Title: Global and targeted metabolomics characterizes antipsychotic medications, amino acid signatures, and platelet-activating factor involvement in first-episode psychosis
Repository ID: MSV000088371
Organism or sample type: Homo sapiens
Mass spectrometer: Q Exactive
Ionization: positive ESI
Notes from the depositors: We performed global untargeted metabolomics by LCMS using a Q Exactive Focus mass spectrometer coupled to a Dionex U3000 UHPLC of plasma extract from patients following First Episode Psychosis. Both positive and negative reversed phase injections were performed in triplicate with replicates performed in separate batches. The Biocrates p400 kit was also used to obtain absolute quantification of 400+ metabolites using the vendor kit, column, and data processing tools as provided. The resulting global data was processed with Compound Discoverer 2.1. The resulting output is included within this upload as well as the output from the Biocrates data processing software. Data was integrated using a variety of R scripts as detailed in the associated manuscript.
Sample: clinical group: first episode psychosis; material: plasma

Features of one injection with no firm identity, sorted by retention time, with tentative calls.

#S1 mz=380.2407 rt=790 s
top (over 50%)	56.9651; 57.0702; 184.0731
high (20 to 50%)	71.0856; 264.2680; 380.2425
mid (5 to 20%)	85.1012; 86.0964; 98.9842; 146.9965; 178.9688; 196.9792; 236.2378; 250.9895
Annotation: Low-mass fragments fit 86.0964 C5H12N+, 85.1012 C6H13+, 71.0856 C5H11+, 57.0702 C4H9+.

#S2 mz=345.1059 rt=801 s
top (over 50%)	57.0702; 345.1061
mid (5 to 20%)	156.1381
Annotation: Low-mass fragments fit 57.0702 C4H9+.

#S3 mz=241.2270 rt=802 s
top (over 50%)	69.0700 [C5H9+]; 112.0756 [C6H10NO+]
high (20 to 50%)	57.0702 [C4H9+]; 156.1382 [C9H18NO+ (C5H11N lost)]
mid (5 to 20%)	55.0545 [C4H7+]; 56.9651; 113.0790; 241.2281 [C14H29N2O+ (precursor)]
Annotation: [M+H]+ of C14H28N2O; best candidate, uncertain: N,N-dibutylpiperidine-1-carboxamide, CCCCN(CCCC)C(=O)N1CCCCC1.
Structure candidates for C14H28N2O [M+H]+, most likely first: N,N-dibutylpiperidine-1-carboxamide, CCCCN(CCCC)C(=O)N1CCCCC1 (50%) | other (50%)

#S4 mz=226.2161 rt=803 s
top (over 50%)	226.2164 [C14H28NO+ (precursor)]
high (20 to 50%)	55.0546 [C4H7+]; 86.0965 [C5H12N+]
mid (5 to 20%)	57.0701 [C4H9+]; 61.0400; 69.0700 [C5H9+]; 81.0698 [C6H9+]; 83.0855 [C6H11+]; 90.9767; 91.0544 [C7H7+]; 91.9239; 114.0910 [C6H12NO+]
low (up to 5%)	53.0027 [C3HO+]; 95.0492 [C6H7O+]
Annotation: Likely formula C14H27NO ([M+H]+, ion C14H28NO+).

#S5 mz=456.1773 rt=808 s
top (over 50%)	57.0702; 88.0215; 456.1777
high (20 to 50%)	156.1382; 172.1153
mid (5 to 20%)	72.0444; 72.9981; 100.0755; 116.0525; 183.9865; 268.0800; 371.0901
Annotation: Low-mass fragments fit 156.1382 C9H18NO+, 100.0755 C5H10NO+, 72.0444 C3H6NO+, 57.0702 C4H9+.

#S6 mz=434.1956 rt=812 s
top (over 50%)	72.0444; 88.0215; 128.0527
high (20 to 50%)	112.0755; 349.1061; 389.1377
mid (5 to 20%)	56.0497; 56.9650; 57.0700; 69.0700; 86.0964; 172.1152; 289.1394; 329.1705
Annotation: Neutral losses: C2H7N to 389.1377. Low-mass fragments fit 112.0755 C6H10NO+, 86.0964 C5H12N+, 72.0444 C3H6NO+, 69.0700 C5H9+, 57.0700 C4H9+, 56.0497 C3H6N+. Tentative formulas, best first: C18H32N3O7S+, score 0.19.

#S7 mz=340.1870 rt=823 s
top (over 50%)	340.1872 [C17H30N3S2+ (precursor)]
high (20 to 50%)	55.0545 [C4H7+]; 83.0854 [C6H11+]; 88.0215 [C3H6NS+]; 115.0324 [C4H7N2S+]; 154.0687 [C8H12NS+]
mid (5 to 20%)	57.0701 [C4H9+]; 69.0699 [C5H9+]; 72.9980; 159.0043 [C5H7N2S2+]; 176.0307 [C5H10N3S2+]; 258.1092 [C11H20N3S2+ (C6H10 lost)]
low (up to 5%)	142.0432 [C5H8N3S+]; 149.0201 [C4H9N2S2+]
Annotation: Likely formula C17H29N3S2 ([M+H]+, ion C17H30N3S2+).

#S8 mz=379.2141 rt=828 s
top (over 50%)	120.9953 [C3H5O3S+]
high (20 to 50%)	102.9847 [C3H3O2S+]; 184.0734 [C9H12O4+•]; 193.0165 [C6H9O5S+]
mid (5 to 20%)	55.0182 [C3H3O+]; 57.0701 [C4H9+]; 71.0855 [C5H11+]; 73.0284 [C3H5O2+]; 85.1012 [C6H13+]; 86.0965; 98.9841; 211.0271 [C6H11O6S+]
low (up to 5%)	74.9899 [C2H3OS+]
Annotation: Likely formula C18H34O6S ([M+H]+, ion C18H35O6S+). Class: Carboxylic acids and derivatives.
Structure candidates for C18H34O6S [M+H]+, most likely first: CCCCCCCCCCCCOC(=O)CCS(=O)(=O)CCC(=O)O (in silico) (22%) | other (78%)
